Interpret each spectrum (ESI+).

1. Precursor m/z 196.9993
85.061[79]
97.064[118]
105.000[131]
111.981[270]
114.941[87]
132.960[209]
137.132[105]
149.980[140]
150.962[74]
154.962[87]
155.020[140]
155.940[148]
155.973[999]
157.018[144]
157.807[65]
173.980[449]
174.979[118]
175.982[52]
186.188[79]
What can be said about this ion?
Likely inorganic or metal-containing ion. This scan alone may not settle the call. Elutes at 276 s.

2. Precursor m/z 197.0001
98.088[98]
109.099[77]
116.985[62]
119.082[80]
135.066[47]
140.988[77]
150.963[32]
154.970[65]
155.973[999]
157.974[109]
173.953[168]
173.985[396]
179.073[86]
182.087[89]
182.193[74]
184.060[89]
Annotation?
Likely inorganic or metal-containing ion. This scan alone may not settle the call. Elutes at 277 s.

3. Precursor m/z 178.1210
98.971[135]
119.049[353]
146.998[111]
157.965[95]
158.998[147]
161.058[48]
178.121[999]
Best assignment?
Composition C11H16NO+; not identified further. This scan alone may not settle the call. Elutes at 278 s.

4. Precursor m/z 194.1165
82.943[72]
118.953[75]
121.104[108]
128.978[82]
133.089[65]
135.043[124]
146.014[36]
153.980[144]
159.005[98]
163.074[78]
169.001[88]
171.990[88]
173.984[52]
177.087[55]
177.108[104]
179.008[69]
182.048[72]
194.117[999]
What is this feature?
Ion formula probably C11H16NO2+. Elutes at 279 s.

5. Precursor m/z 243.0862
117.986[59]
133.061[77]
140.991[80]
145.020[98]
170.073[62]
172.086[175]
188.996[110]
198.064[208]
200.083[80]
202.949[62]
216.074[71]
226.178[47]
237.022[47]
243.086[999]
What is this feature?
Tentatively lumichrome, Cc1cc2nc3[nH]c(=O)[nH]c(=O)c3nc2cc1C or a related isomer (C12H10N4O2, [M+H]+). Elutes at 282 s.

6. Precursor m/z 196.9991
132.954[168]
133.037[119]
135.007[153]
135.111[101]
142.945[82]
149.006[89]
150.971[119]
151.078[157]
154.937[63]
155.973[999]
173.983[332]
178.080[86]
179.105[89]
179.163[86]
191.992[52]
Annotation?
Likely inorganic or metal-containing ion. This scan alone may not settle the call. Elutes at 286 s.

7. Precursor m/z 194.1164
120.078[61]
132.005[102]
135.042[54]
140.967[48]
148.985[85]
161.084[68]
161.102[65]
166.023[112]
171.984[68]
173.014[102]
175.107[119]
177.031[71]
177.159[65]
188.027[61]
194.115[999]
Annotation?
Ion formula probably C11H16NO2+. Elutes at 287 s.

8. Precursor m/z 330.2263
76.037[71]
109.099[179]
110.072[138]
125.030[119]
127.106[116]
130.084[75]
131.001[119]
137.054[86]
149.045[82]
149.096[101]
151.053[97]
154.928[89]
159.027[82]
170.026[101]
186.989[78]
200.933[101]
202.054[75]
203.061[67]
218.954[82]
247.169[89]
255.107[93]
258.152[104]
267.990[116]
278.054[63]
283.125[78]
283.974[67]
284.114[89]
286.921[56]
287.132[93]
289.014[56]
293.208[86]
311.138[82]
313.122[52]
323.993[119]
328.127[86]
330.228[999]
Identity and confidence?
Ion formula probably C17H32NO5+. Elutes at 287 s.

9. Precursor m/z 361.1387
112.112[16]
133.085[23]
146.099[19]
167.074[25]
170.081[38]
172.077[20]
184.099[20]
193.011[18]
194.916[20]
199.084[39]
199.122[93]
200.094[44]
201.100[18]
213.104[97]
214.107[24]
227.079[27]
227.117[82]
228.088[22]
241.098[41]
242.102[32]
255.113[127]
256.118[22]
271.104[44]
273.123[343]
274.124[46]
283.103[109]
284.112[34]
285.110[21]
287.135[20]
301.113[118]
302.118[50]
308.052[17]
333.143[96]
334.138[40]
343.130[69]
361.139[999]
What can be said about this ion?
C18H21N2O6+; most likely C18H20N2O6 as [M+H]+. No structure assigned. Elutes at 288 s.
Peak formulas, by exact mass: 112.112: C7H14N+; 133.085: C6H13O3+; 170.081: C8H12NO3+ (loss of C10H9NO3); 193.011: C9H5O5+ (loss of C9H16N2O); 199.084: C12H11N2O+ (loss of C6H10O5); 199.122: C13H15N2+ (loss of C5H6O6); 227.079: C13H11N2O2+ (loss of C5H10O4); 227.117: C14H15N2O+ (loss of C4H6O5); 242.102: C11H16NO5+ (loss of C7H5NO); 255.113: C15H15N2O2+ (loss of C3H6O4); 273.123: C15H17N2O3+ (loss of C3H4O3); 284.112: C13H18NO6+ (loss of C5H3N); 333.143: C17H21N2O5+ (loss of CO); 361.139: C18H21N2O6+ (precursor)

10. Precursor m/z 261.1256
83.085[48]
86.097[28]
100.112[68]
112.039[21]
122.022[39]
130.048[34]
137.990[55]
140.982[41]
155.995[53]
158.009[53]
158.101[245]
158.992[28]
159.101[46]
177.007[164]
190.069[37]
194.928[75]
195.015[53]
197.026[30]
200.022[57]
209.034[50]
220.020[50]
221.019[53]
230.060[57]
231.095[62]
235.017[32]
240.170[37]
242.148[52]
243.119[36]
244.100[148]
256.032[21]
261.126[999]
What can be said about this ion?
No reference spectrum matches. No formula scored well. Low-mass fragments fit 112.039 C5H6NO2+, 100.112 C6H14N+, 83.085 C6H11+. Elutes at 289 s.

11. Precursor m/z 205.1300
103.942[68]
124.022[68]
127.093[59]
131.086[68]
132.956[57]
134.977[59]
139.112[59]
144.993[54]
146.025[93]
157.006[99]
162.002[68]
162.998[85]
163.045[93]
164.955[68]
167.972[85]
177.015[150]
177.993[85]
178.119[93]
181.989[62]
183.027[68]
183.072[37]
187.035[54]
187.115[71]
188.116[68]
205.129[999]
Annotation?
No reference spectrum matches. No formula scored well. Precursor loses HCN to 178.119. Low-mass fragments fit 139.112 C9H15O+. Elutes at 296 s.

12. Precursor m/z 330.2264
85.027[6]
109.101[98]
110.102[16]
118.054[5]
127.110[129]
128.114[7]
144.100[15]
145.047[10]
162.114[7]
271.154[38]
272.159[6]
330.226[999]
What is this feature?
C17H32NO5+; most likely C17H31NO5 as [M+H]+. No structure assigned. Elutes at 298 s.
Peak formulas, by exact mass: 85.027: C4H5O2+; 109.101: C8H13+; 127.110: C8H15O+; 144.100: C7H14NO2+ (loss of C10H18O3); 145.047: C6H9O4+ (loss of C11H23NO); 330.226: C17H32NO5+ (precursor)

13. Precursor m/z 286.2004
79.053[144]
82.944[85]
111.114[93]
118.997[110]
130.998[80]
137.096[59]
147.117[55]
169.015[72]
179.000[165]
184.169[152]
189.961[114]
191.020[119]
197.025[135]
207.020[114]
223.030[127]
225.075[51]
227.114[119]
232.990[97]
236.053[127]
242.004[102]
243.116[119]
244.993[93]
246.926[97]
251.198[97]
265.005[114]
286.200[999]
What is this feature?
Ion formula probably C15H28NO4+. Elutes at 298 s.

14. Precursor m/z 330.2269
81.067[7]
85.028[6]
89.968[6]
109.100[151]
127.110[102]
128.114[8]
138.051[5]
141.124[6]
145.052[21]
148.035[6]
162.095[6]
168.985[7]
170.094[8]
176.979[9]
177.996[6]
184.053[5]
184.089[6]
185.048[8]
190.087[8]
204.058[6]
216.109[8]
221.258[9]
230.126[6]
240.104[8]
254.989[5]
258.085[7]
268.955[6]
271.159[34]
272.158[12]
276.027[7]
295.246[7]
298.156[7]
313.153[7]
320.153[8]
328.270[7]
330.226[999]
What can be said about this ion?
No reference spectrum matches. Ranked ion formulas (unconfirmed): C17H32NO5+ (43% of fragment height). Top candidate: [M+H]+ of C17H31NO5. Under C17H32NO5+: peaks explained: 170.094 C12H12N+, 127.110 C8H15O+, 109.100 C8H13+. Elutes at 299 s.

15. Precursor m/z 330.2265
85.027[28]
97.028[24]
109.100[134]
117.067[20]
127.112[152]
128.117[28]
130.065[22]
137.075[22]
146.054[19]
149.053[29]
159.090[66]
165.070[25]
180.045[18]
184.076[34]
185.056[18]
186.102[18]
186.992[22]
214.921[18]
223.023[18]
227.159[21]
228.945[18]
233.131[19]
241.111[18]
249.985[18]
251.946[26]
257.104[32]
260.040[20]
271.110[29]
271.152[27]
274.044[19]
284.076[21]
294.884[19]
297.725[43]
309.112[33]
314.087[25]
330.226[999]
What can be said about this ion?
Ion formula probably C17H32NO5+. Elutes at 300 s.

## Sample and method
Source: Mus musculus
Mass spectrometer: Bruker impact HD (Q-TOF)
Study design: Untargeted metabolomics of maternal and fetal samples from mice at embryonic day 15.5 in a maternal immune stimulation (MIA) pregnancy model.
Time: embryonic day 15.5
Study: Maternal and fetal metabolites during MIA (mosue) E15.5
